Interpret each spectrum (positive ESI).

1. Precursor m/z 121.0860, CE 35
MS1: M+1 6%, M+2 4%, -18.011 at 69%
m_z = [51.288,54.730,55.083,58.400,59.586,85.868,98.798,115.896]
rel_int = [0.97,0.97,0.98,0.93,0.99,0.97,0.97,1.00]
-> Best ion formula, uncertain: C5H13O3+. Much of the strong signal is not assigned to this ion. RT 1152 s.

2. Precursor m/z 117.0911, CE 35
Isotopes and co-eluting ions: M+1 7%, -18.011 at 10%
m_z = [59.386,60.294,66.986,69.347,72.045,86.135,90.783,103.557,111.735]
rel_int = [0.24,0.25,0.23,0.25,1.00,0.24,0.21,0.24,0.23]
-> Ion formula C6H13O2+; adduct and structure open. This scan alone may not settle the call. Much of the strong signal is not assigned to this ion. RT 1152 s.

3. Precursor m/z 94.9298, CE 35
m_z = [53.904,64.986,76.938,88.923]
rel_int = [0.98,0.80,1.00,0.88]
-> Likely inorganic or metal-containing ion. Estimated probability 0.65. RT 1152 s.

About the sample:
Source: Vibrio cholerae
MS platform: Thermo Fusion Orbitrap
Sample: material: bacterial cells; method: hilic pos; strain: N16961 background; factor: mutanat; sample source: Bacterial origin
Title: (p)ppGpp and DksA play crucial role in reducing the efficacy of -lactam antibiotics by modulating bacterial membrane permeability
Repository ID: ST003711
